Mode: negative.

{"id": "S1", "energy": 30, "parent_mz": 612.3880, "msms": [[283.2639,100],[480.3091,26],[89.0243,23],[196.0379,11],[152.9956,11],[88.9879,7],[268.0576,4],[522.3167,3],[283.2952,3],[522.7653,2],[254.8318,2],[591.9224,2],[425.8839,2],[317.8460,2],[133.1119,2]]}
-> Best ion formula, uncertain: C29H59NO10P-. This ion alone may not settle the call. The spectrum may be mixed. It comes off at 7.5 min.
Peak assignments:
- 480.3091 C23H47NO7P-
- 283.2639 C18H35O2-
- 196.0379 C5H11NO5P-
- 152.9956 C3H6O5P-
- 89.0243 C3H5O3-
- 88.9879 C2HO4-

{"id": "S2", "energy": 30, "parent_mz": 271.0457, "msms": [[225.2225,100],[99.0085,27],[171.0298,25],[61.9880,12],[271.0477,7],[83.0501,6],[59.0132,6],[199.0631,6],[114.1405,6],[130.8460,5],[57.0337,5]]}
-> No annotation. The spectrum may be mixed. It comes off at 7.5 min.

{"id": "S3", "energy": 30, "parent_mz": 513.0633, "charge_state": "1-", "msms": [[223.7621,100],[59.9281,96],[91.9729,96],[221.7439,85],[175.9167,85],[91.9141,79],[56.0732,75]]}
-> Likely inorganic or metal-containing ion. It comes off at 7.6 min.

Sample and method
Mass spectrometer: Thermo Q Exactive Orbitrap
Sample metadata: method: negative mode; run type: pooled QC; material: Heart; sample source: Heart; chromatography: Reversed phase; Imtakt Cadenza CD-C18 (150 x 2.1mm, 3um); genotype: CHCHD10 S55L Het
Study: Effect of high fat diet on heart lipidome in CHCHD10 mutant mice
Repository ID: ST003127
